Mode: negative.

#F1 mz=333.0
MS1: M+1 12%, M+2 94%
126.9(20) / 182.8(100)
Ion formula probably C9H18BrO8-. A better scan would help confirm this. RT 0.4 min.

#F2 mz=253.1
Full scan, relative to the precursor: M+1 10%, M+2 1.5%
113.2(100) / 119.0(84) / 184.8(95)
Composition C9H17O8-; not identified further. A better scan would help confirm this. RT 0.5 min.

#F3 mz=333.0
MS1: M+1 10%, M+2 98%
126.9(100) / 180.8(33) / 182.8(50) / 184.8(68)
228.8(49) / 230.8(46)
Ion formula probably C9H18BrO8-. A better scan would help confirm this. RT 0.5 min.

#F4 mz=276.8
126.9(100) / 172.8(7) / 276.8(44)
Reads as inorganic or metal-containing ion. A better scan would help confirm this. Estimated probability 0.78. RT 0.5 min.

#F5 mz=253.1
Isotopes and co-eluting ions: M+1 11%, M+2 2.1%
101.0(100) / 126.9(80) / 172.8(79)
Composition C9H17O8-; not identified further. A better scan would help confirm this. RT 0.5 min.

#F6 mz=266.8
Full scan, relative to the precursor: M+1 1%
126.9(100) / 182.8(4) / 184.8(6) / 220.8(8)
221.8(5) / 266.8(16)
Reads as inorganic or metal-containing ion. A better scan would help confirm this. Estimated probability 0.78. RT 0.5 min.

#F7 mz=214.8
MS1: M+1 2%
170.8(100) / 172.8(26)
C2HBr2O2-; most likely C2H2Br2O2 as [M-H]-. No structure assigned. A better scan would help confirm this. Estimated probability 0.73. RT 0.5 min.
Ranked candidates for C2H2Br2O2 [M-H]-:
- Dibromoacetic acid, O=C(O)C(Br)Br 0.26
- other 0.74

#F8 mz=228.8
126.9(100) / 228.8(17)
Reads as inorganic or metal-containing ion. A better scan would help confirm this. Estimated probability 0.78. RT 0.5 min.

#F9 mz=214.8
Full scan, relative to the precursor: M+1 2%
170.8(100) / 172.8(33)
C2HBr2O2-; most likely C2H2Br2O2 as [M-H]-. No structure assigned. A better scan would help confirm this. Estimated probability 0.73. RT 0.6 min.
Ranked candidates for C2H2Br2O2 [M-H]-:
- Dibromoacetic acid, O=C(O)C(Br)Br 0.26
- other 0.74

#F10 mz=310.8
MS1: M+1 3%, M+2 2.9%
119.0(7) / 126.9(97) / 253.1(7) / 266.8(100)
Reads as inorganic or metal-containing ion. A better scan would help confirm this. Estimated probability 0.78. RT 0.6 min.

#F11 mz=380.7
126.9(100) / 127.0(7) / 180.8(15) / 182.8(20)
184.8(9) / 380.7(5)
Reads as inorganic or metal-containing ion. A better scan would help confirm this. Estimated probability 0.78. RT 0.6 min.

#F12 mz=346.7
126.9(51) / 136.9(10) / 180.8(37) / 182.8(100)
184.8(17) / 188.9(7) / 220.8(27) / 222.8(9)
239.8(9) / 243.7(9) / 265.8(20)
Reads as inorganic or metal-containing ion. A better scan would help confirm this. Estimated probability 0.76. RT 0.6 min.

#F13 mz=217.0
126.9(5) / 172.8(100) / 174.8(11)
Reads as inorganic or metal-containing ion. A better scan would help confirm this. Estimated probability 0.78. The spectrum may be mixed. RT 0.6 min.

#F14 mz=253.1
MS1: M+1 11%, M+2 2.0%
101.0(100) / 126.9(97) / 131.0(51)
C9H17O8-; most likely C9H18O8 as [M-H]-. No structure assigned. A better scan would help confirm this. Estimated probability 0.83. RT 0.6 min.
Ranked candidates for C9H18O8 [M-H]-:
- OCC(O)COC1OC(CO)C(O)C(O)C1O 0.32
- 2-(alpha-galactosyl)glycerol, OCC(CO)OC1OC(CO)C(O)C(O)C1O 0.25
- Calditol, OCC(O)COC1C(O)C(O)C(O)C1(O)CO 0.04
- other 0.39

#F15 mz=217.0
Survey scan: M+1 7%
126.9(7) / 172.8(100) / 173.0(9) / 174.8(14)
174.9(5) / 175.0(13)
Reads as inorganic or metal-containing ion. A better scan would help confirm this. Estimated probability 0.78. RT 0.6 min.

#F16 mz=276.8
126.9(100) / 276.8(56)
Reads as inorganic or metal-containing ion. A better scan would help confirm this. Estimated probability 0.78. RT 0.8 min.

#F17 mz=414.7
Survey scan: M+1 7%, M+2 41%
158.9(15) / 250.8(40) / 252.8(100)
Reads as inorganic or metal-containing ion. A better scan would help confirm this. Estimated probability 0.78. RT 5.1 min.

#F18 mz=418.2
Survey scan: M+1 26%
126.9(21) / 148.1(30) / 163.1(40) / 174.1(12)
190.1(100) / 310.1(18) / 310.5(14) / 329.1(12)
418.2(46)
Ion formula probably C22H24N7O2-. A better scan would help confirm this. Estimated probability 0.83. RT 5.4 min.
Ranked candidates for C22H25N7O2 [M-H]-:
- Cn1cc(-c2[nH]c3cc(NC(=O)C(N)C4CCCCC4)cc4c3c2C=NNC4=O)cn1 0.24
- Cc1n[nH]c(C)c1Cc1c(C(=O)N2CCC(c3ccnc4ccnn34)CC2)noc1C 0.03
- other 0.73

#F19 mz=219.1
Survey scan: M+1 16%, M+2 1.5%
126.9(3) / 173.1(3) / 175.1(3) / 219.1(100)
Composition C14H19O2-; not identified further. A better scan would help confirm this. RT 5.8 min.

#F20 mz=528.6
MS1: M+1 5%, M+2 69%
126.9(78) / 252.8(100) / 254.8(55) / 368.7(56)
Reads as inorganic or metal-containing ion. A better scan would help confirm this. Estimated probability 0.78. RT 6.1 min.

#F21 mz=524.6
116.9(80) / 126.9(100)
Reads as inorganic or metal-containing ion. A better scan would help confirm this. Estimated probability 0.78. RT 6.1 min.

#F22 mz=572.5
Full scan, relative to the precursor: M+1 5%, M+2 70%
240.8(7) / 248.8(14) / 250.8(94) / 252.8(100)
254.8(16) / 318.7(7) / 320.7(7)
Reads as inorganic or metal-containing ion. A better scan would help confirm this. Estimated probability 0.78. RT 6.2 min.

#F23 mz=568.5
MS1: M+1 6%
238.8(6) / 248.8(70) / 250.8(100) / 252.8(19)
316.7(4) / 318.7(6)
Reads as inorganic or metal-containing ion. A better scan would help confirm this. Estimated probability 0.78. RT 6.2 min.

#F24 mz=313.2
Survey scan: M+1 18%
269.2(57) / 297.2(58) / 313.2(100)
Composition C20H25O3-; not identified further. A better scan would help confirm this. RT 6.3 min.

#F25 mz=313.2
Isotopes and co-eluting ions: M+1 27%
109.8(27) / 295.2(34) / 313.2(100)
Composition C20H25O3-; not identified further. A better scan would help confirm this. RT 6.3 min.

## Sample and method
Species: Asparagopsis taxiformis
Acquired on: Bruker timsTOF
Material: gametophyte thalli
Time: Winter
Sampling year: 2021
This injection: fractiontype: H'; month: 12
Study: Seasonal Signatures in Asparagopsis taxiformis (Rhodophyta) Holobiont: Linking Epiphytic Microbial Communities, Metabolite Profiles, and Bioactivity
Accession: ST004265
